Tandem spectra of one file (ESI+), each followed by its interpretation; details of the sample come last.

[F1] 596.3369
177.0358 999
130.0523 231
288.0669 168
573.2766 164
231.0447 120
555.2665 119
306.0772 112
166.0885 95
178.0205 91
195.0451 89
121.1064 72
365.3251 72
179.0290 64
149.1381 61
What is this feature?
C30H50N3O7S+; most likely C30H49N3O7S as [M+H]+. No structure assigned. A better scan would help confirm this. Eluted at 5.4 min.
Structure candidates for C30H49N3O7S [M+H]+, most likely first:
CC(C)=CCCC(C)=CCCC(C)=CCCC(C)=CCS(=O)CC(NC(=O)CCC(N)C(=O)O)C(=O)NCC(=O)O (in silico) 0.15
other 0.85

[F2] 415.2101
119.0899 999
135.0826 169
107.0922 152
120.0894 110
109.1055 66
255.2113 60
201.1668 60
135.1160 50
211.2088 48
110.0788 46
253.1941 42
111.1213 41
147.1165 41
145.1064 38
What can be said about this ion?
C24H31O6+; most likely C24H30O6 as [M+H]+. No structure assigned. Much of the strong signal is not assigned to this ion. Eluted at 5.4 min.

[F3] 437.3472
437.3472 999 precursor
158.0951 670 C11H12N+
175.1217 637 C11H15N2+
116.0749 279
378.2999 270 C23H40NO3+ (CH5N3 lost)
420.3198 165 C24H42N3O3+ (NH3 lost)
112.0908 150
130.1006 105
115.0904 99
159.0998 69
379.2985 65 C22H39N2O3+ (C2H6N2 lost)
377.3141 60 C23H41N2O2+ (CH4N2O lost)
176.1228 50
133.1025 49 C10H13+
Which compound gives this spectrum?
Probably FA 18:2 amide of arginine, C24H44N4O3, as [M+H]+. Eluted at 5.4 min.

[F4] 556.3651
506.3295 999 C32H44NO4+ (CH6O2 lost)
520.3419 915 C33H46NO4+ (2 H2O lost)
201.1647 757 C15H21+
215.1814 713 C16H23+
395.3293 542 C28H43O+ (C5H7NO5 lost)
521.3478 413
175.1506 376 C13H19+
255.2125 348 C19H27+
189.1665 341 C14H21+
126.0251 305
264.1242 300 C14H18NO4+
149.1358 300
381.3145 295 C27H41O+ (C6H9NO5 lost)
147.1212 274
Annotation?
[M+H]+ of C33H49NO6; a weak lead is Phe-CA, CC(CCC(=O)NC(Cc1ccccc1)C(=O)O)C1CCC2C3C(O)CC4CC(O)CCC4(C)C3CC(O)C12C or something close to it. A better scan would help confirm this. Eluted at 5.4 min.
Structure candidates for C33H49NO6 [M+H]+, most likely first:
Phe-CA, CC(CCC(=O)NC(Cc1ccccc1)C(=O)O)C1CCC2C3C(O)CC4CC(O)CCC4(C)C3CC(O)C12C 0.19
other 0.81

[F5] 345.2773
255.2116 999 C19H27+ (C4H10O2 lost)
327.0811 295
159.1216 219
173.1317 205 C13H17+ (C10H20O2 lost)
309.2592 174 C23H33+ (2 H2O lost)
147.1175 174 C11H15+ (C12H22O2 lost)
256.2135 168
201.1671 120
328.0827 94
153.0699 92 C12H9+ (C11H28O2 lost)
161.1310 89
107.0911 88
133.1040 81
199.1478 78 C15H19+ (C8H18O2 lost)
Best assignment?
Tentative composition C23H37O2+. A better scan would help confirm this. Eluted at 5.6 min.

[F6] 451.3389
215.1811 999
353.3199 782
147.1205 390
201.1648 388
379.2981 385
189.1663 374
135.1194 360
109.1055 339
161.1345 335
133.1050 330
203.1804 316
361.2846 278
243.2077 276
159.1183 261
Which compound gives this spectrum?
Tentative composition C27H47O5+. Much of the strong signal is not assigned to this ion. Eluted at 5.6 min.

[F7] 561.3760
255.2126 999 C19H27+
367.3328 972 C27H43+ (C6H10O7 lost)
254.2030 493
368.3408 437
215.1833 316
201.1647 268 C15H21+
147.1194 267
256.2158 246
187.1494 218 C14H19+
213.1624 207 C16H21+
203.1812 198 C15H23+
141.0206 192
161.1362 170
173.1372 165
Which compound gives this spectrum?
Tentative composition C33H53O7+. Eluted at 5.6 min.
Structure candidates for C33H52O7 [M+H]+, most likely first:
Vitamin D3 glucosiduronate, C=C1CCC(OC2OC(C(=O)O)C(O)C(O)C2O)CC1=CC=C1CCCC2(C)C1CCC2C(C)CCCC(C)C 0.29
other 0.71

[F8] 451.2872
353.3196 999
109.1055 881
363.3015 818
215.1801 814
201.1667 651 C15H21+
135.1201 582
381.3112 563
361.2914 525
203.1837 511
379.2999 504
253.1931 501
95.0904 499
251.1794 472
213.1672 461
Annotation?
Composition C27H40NaO4+; not identified further. This ion alone may not settle the call. Eluted at 5.6 min.

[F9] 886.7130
381.3134 999 C27H41O+
399.3236 966 C27H43O2+
417.3347 834 C27H45O3+
363.3035 682 C27H39+
382.3180 291
400.3281 273
452.3703 247 C27H50NO4+
418.3387 199
364.3065 183
127.1159 168
109.1059 166
435.3466 130 C27H47O4+
457.3264 97
383.3275 95 C27H43O+
Annotation?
[2M+NH4]+ of C27H46O4; a weak lead is C=CCOCCCC(C)C1CCC2C3C(O)CC4CC(O)CCC4(C)C3CC(O)C12C or something close to it. Likely class: Steroids and steroid derivatives. This ion alone may not settle the call. Eluted at 5.7 min.

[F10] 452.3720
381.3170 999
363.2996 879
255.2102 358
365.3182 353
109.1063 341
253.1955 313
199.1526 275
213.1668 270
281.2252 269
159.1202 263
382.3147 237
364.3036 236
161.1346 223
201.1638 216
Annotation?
Composition C27H50NO4+; not identified further. Eluted at 5.7 min.

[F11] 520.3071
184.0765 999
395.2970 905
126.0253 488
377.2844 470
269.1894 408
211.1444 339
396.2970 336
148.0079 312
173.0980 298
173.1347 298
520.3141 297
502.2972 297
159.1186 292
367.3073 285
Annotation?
Mass differences fit H2O to 502.2972. Eluted at 5.7 min.

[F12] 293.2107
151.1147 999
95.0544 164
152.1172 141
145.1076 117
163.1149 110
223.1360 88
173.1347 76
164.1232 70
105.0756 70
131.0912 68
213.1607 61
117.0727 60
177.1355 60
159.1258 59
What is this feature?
Tentative composition C18H29O3+. A better scan would help confirm this. Much of the strong signal is not assigned to this ion. Eluted at 5.8 min.

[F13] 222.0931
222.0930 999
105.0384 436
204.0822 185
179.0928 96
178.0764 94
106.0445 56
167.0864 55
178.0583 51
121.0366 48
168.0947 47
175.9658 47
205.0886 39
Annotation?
Tentative composition C15H12NO+. A better scan would help confirm this. Eluted at 5.8 min.

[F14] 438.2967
266.2848 999 C18H36N+ (C3H9O6P lost)
284.2930 310 C18H38NO+ (C3H7O5P lost)
267.2883 173
158.0940 69
175.1155 66
109.1074 58
155.0080 58
95.0942 55
116.0757 53
285.3007 53
144.1039 50 C7H14NO2+
382.3358 46
145.1044 45
283.2378 45
Identity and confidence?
Tentatively the lipid LPE O-16:1 (C21H44NO6P, [M+H]+). Eluted at 6.0 min.

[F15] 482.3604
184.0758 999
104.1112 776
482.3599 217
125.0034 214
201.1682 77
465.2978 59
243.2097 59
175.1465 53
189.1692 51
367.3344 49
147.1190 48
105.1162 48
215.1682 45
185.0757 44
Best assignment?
Composition C24H53NO6P+; not identified further. Eluted at 6.1 min.

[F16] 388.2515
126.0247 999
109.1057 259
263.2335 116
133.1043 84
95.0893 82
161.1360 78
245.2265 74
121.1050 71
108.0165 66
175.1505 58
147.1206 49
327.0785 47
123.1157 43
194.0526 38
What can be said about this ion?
Composition C20H38NO4S+; not identified further. A better scan would help confirm this. Much of the strong signal is not assigned to this ion. Eluted at 6.2 min.

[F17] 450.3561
397.3079 999 C27H41O2+ (2 H2O + NH3 lost)
161.1360 374
147.1189 326 C11H15+
215.1817 285 C16H23+
189.1653 276 C14H21+
135.1209 265
173.1354 255
121.1046 250
201.1641 223 C15H21+
175.1520 223
398.3123 197
149.1322 190 C11H17+
107.0916 187
203.1861 165
What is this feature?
C27H48NO4+; most likely C27H44O4 as [M+NH4]+. No structure assigned. Likely class: Steroids and steroid derivatives. Eluted at 6.4 min.
Structure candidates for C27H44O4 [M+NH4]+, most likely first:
3alpha,7beta-dihydroxy-5beta-cholest-24-en-26-oic acid, CC(=CCCC(C)C1CCC2C3C(O)CC4CC(O)CCC4(C)C3CCC12C)C(=O)O 0.23
CC(=CCCC(C)C1CCC2C3CC(O)C4CC(O)CCC4(C)C3CCC12C)C(=O)O 0.05
other 0.72

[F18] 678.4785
291.2330 999 C19H31O2+
247.2064 922 C17H27O+
133.0875 518 C6H13O3+
177.1157 349
248.2070 255
209.1210 238
165.0940 216
121.0690 202
292.2370 190
661.4570 149 C35H65O11+ (NH3 lost)
273.2223 140 C19H29O+
147.0815 118 C10H11O+
149.1023 102
175.0949 100 C8H15O4+
Which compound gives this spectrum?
Tentative composition C35H68NO11+. Eluted at 6.4 min.

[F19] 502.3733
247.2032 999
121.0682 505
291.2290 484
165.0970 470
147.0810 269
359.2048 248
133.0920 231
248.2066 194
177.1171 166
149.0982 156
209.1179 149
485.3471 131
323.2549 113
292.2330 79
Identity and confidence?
Tentative composition C27H52NO7+. This ion alone may not settle the call. Eluted at 6.5 min.

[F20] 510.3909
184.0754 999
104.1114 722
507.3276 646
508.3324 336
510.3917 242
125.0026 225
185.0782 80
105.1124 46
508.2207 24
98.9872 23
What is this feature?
Composition C26H57NO6P+; not identified further. Much of the strong signal is not assigned to this ion. Eluted at 6.6 min.

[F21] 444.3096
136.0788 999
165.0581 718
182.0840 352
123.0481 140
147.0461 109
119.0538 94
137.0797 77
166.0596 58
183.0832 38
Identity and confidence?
Composition C27H42NO4+; not identified further. A better scan would help confirm this. Much of the strong signal is not assigned to this ion. Eluted at 6.6 min.

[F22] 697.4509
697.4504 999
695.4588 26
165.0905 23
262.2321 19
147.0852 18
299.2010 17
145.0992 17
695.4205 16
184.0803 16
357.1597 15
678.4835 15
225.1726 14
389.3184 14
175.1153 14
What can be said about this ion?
Tentative composition C36H66NaO11+. This ion alone may not settle the call. Eluted at 6.6 min.

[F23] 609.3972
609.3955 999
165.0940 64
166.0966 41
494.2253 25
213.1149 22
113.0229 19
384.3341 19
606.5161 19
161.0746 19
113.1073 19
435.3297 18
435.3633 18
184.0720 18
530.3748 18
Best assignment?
Tentative composition C34H57O9+. A better scan would help confirm this. Eluted at 6.7 min.

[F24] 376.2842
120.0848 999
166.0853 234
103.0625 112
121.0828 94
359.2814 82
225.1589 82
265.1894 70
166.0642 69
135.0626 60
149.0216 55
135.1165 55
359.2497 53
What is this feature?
Composition C23H38NO3+; not identified further. Much of the strong signal is not assigned to this ion. Eluted at 6.9 min.

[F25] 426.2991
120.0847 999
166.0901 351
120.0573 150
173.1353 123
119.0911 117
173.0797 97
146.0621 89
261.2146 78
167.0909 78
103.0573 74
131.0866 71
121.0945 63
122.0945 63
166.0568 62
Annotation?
Composition C27H40NO3+; not identified further. Much of the strong signal is not assigned to this ion. Eluted at 7.0 min.

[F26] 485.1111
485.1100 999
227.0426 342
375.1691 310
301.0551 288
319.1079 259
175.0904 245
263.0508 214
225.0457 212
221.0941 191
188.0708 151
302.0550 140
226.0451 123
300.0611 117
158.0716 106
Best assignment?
Tentative composition C23H21F3N2NaO3S+. This ion alone may not settle the call. Eluted at 7.0 min.

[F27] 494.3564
322.3458 999 C22H44N+ (C3H9O6P lost)
340.3553 193 C22H46NO+ (C3H7O5P lost)
323.3513 191
188.0722 182
155.0175 128
340.3305 126
140.0671 99
107.0923 98
114.0753 78
430.2862 76
175.1469 69 C13H19+
340.3016 64 C24H38N+ (CH15O6P lost)
341.3541 59
198.0905 56
What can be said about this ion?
C25H53NO6P+; most likely C25H52NO6P as [M+H]+. No structure assigned. Likely class: Glycerophospholipids. A better scan would help confirm this. Eluted at 7.1 min.

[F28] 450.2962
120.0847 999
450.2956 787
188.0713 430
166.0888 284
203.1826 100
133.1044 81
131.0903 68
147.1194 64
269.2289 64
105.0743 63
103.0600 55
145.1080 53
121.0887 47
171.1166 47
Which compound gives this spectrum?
Composition C27H41NNaO3+; not identified further. This ion alone may not settle the call. Much of the strong signal is not assigned to this ion. Eluted at 7.2 min.

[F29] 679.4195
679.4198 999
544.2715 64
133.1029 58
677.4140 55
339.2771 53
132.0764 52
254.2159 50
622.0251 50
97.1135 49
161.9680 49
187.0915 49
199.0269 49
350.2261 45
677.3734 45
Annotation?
Tentative composition C39H60NaO8+. A better scan would help confirm this. Eluted at 7.4 min.

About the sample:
Source given for the study: animalia
Mass spectrometer: maXis
Preparation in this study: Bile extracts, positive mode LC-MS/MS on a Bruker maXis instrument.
Method: positive mode LC-MS/MS, maXis
Material: bile
Study: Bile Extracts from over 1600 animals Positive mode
